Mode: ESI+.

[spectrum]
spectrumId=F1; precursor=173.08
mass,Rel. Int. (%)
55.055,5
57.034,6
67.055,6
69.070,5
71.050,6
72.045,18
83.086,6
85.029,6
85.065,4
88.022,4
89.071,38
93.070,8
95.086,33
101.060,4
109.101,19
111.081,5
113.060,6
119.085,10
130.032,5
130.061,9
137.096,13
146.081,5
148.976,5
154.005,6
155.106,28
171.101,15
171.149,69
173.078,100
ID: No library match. No formula scored well. Fragments with one fitting formula: 119.085 C9H11+, 113.060 C6H9O2+, 111.081 C7H11O+, 101.060 C5H9O2+, 95.086 C7H11+, 93.070 C7H9+, 85.065 C5H9O+, 85.029 C4H5O2+, 83.086 C6H11+, 71.050 C4H7O+, 69.070 C5H9+, 67.055 C5H7+, 57.034 C3H5O+. Observed at 13.1 min.

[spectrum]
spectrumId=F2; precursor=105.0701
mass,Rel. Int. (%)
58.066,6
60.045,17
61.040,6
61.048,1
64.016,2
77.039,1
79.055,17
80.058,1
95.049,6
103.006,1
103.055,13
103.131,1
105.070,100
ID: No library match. No formula scored well. Fragments with one fitting formula: 103.055 C8H7+, 79.055 C6H7+. Observed at 13.4 min.

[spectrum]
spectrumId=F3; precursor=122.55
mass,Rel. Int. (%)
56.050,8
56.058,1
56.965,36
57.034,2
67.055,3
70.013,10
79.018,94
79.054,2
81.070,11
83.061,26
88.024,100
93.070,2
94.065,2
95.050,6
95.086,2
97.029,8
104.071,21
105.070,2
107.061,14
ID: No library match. No formula scored well. Observed at 13.1 min.

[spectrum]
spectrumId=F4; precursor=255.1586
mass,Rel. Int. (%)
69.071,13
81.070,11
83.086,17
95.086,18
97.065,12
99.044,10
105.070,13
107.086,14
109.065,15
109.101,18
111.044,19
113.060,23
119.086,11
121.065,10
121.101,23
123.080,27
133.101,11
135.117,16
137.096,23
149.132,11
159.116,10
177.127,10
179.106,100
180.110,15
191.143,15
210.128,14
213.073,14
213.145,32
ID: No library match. No formula scored well. Fragments with one fitting formula: 149.132 C11H17+, 135.117 C10H15+, 133.101 C10H13+, 121.101 C9H13+, 121.065 C8H9O+, 119.086 C9H11+, 113.060 C6H9O2+, 111.044 C6H7O2+, 109.101 C8H13+, 109.065 C7H9O+, 107.086 C8H11+, 105.070 C8H9+, 99.044 C5H7O2+, 97.065 C6H9O+, 95.086 C7H11+, 83.086 C6H11+, 81.070 C6H9+, 69.071 C5H9+. Observed at 13.4 min.

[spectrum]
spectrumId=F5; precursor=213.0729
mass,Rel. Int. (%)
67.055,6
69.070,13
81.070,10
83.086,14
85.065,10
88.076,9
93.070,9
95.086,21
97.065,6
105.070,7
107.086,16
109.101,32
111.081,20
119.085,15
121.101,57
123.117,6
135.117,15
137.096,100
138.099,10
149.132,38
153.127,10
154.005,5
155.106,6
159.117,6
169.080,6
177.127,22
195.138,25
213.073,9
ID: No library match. No formula scored well. Fragments with one fitting formula: 111.081 C7H11O+, 97.065 C6H9O+, 85.065 C5H9O+, 83.086 C6H11+, 81.070 C6H9+, 69.070 C5H9+, 67.055 C5H7+. Observed at 13.3 min.

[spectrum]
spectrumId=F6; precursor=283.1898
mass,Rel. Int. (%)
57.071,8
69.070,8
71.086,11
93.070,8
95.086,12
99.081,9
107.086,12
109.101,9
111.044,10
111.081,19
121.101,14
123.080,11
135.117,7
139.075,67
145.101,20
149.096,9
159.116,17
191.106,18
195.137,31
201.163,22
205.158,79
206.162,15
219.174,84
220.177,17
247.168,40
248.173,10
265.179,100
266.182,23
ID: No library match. No formula scored well. Fragments with one fitting formula: 135.117 C10H15+, 121.101 C9H13+, 111.081 C7H11O+, 109.101 C8H13+, 107.086 C8H11+, 99.081 C6H11O+, 95.086 C7H11+, 93.070 C7H9+, 71.086 C5H11+, 69.070 C5H9+, 57.071 C4H9+. Observed at 13.3 min.

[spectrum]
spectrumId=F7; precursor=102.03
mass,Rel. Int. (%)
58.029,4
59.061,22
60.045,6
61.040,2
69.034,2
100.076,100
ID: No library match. No formula scored well. Observed at 13.3 min.

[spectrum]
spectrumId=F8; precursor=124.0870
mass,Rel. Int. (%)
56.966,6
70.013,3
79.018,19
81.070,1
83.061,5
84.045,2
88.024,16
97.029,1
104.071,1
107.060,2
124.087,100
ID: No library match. No formula scored well. Fragments with one fitting formula: 107.060 C6H7N2+, 83.061 C4H7N2+, 81.070 C6H9+. Observed at 13.4 min.

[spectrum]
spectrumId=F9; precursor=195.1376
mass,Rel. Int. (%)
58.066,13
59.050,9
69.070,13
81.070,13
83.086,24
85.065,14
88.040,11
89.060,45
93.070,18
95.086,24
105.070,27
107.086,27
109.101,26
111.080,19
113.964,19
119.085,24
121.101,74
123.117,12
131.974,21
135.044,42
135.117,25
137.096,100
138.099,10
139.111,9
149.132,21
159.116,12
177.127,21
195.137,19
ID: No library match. No formula scored well. Fragments with one fitting formula: 135.117 C10H15+, 123.117 C9H15+, 121.101 C9H13+, 119.085 C9H11+, 111.080 C7H11O+, 109.101 C8H13+, 107.086 C8H11+, 105.070 C8H9+, 95.086 C7H11+, 93.070 C7H9+, 89.060 C4H9O2+, 85.065 C5H9O+, 83.086 C6H11+, 81.070 C6H9+, 69.070 C5H9+, 59.050 C3H7O+, 58.066 C3H8N+. Observed at 13.2 min.

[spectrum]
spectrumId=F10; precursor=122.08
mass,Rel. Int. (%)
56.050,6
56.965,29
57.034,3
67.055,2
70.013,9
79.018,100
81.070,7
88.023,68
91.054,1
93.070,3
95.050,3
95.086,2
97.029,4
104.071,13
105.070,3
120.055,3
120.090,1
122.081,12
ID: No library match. No formula scored well. Fragments with one fitting formula: 104.071 C4H10NO2+. Observed at 13.1 min.

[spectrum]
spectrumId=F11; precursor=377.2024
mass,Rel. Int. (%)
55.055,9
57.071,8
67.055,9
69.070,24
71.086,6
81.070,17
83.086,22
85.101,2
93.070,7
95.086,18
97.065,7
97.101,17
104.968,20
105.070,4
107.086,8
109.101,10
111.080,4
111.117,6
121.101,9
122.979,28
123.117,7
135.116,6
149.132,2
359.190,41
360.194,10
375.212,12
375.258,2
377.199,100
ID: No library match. No formula scored well. Fragments with one fitting formula: 123.117 C9H15+, 121.101 C9H13+, 111.117 C8H15+, 109.101 C8H13+, 107.086 C8H11+, 105.070 C8H9+, 97.101 C7H13+, 97.065 C6H9O+, 95.086 C7H11+, 93.070 C7H9+, 85.101 C6H13+, 83.086 C6H11+, 81.070 C6H9+, 71.086 C5H11+, 69.070 C5H9+, 67.055 C5H7+, 57.071 C4H9+, 55.055 C4H7+. Observed at 13.2 min.

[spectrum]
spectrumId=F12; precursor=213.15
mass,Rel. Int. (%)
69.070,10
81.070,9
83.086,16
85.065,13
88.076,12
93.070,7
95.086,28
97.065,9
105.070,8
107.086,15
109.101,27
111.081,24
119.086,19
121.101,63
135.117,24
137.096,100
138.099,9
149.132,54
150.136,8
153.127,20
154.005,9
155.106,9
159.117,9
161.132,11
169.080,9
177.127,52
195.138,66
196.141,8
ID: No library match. No formula scored well. Fragments with one fitting formula: 161.132 C12H17+, 159.117 C12H15+, 149.132 C11H17+, 135.117 C10H15+, 121.101 C9H13+, 111.081 C7H11O+, 109.101 C8H13+, 107.086 C8H11+, 97.065 C6H9O+, 95.086 C7H11+, 93.070 C7H9+, 85.065 C5H9O+, 83.086 C6H11+, 81.070 C6H9+, 69.070 C5H9+. Observed at 13.3 min.

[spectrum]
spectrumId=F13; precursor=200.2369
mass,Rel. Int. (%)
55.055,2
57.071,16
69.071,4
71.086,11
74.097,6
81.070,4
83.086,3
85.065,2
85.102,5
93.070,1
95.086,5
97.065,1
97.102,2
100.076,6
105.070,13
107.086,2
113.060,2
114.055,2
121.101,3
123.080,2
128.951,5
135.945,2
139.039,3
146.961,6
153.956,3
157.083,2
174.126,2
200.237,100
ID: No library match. No formula scored well. Fragments with one fitting formula: 85.102 C6H13+, 74.097 C4H12N+, 71.086 C5H11+, 57.071 C4H9+. Observed at 13.2 min.

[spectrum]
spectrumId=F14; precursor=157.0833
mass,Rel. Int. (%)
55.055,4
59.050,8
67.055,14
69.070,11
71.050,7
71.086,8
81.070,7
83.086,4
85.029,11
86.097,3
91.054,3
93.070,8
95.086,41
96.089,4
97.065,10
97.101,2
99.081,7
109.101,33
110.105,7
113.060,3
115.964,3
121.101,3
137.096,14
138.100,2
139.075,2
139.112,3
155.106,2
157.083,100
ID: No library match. No formula scored well. Fragments with one fitting formula: 85.029 C4H5O2+, 71.086 C5H11+, 59.050 C3H7O+. Observed at 13.1 min.

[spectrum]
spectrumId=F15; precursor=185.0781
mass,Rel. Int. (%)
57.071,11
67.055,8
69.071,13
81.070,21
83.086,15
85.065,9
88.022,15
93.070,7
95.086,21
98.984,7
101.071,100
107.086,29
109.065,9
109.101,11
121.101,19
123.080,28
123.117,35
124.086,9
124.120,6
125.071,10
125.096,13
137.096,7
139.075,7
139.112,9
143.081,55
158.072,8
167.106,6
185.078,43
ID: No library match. No formula scored well. Fragments with one fitting formula: 143.081 C6H11N2O2+, 85.065 C5H9O+, 83.086 C6H11+, 69.071 C5H9+, 57.071 C4H9+. Observed at 13.3 min.

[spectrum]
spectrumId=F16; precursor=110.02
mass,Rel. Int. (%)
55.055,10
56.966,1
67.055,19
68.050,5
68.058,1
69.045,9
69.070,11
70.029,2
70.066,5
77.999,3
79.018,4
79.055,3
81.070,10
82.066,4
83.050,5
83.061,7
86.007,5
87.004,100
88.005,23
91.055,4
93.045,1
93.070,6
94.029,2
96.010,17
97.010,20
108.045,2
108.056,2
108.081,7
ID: Reads as magnesium adduct ion (MgC2H4N3O+). A better scan would help confirm this. Observed at 13.2 min.

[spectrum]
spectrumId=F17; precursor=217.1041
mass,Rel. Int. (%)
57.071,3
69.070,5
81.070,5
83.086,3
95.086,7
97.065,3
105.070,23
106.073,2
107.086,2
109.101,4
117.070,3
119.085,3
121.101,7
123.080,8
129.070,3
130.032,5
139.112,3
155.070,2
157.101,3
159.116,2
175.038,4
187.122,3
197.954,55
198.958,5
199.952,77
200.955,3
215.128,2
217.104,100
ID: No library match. No formula scored well. Fragments with one fitting formula: 105.070 C8H9+, 81.070 C6H9+. Observed at 13.3 min.

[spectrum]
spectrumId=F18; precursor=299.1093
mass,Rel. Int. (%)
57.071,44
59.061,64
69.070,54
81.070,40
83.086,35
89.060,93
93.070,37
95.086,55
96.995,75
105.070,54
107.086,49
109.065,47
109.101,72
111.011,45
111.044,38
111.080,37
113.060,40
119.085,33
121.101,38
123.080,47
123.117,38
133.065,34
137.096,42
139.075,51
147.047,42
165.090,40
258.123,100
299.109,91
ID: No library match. No formula scored well. Fragments with one fitting formula: 121.101 C9H13+, 119.085 C9H11+, 113.060 C6H9O2+, 109.101 C8H13+, 109.065 C7H9O+, 107.086 C8H11+, 105.070 C8H9+, 95.086 C7H11+, 93.070 C7H9+, 89.060 C4H9O2+, 83.086 C6H11+, 81.070 C6H9+, 69.070 C5H9+, 59.061 C2H7N2+, 57.071 C4H9+. Observed at 13.4 min.

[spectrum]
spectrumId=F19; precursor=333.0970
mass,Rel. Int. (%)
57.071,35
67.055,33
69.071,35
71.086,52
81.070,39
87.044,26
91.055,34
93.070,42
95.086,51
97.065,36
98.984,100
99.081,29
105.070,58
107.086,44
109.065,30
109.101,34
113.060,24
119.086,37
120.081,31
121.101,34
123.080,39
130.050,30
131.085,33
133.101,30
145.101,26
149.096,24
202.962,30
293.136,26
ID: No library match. No formula scored well. Fragments with one fitting formula: 145.101 C11H13+, 133.101 C10H13+, 131.085 C10H11+, 130.050 C5H8NO3+, 121.101 C9H13+, 120.081 C8H10N+, 119.086 C9H11+, 113.060 C6H9O2+, 109.101 C8H13+, 109.065 C7H9O+, 107.086 C8H11+, 105.070 C8H9+, 99.081 C6H11O+, 97.065 C6H9O+, 95.086 C7H11+, 93.070 C7H9+, 91.055 C7H7+, 87.044 C4H7O2+, 81.070 C6H9+, 71.086 C5H11+, 69.071 C5H9+, 67.055 C5H7+, 57.071 C4H9+. Observed at 13.1 min.

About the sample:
Species: Nostoc punctiforme
Mass spectrometer: Q Exactive
Study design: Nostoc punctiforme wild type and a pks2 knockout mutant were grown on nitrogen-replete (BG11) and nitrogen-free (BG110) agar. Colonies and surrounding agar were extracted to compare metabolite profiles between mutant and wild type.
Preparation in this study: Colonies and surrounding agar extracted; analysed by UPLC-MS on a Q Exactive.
Genotype: wild type
Extract: colony and surrounding agar
Medium: BG110 agar (no nitrogen)
Strain: ATCC 29133 (PCC 73102)
Dataset: Nostoc punctiforme ATCC 29133
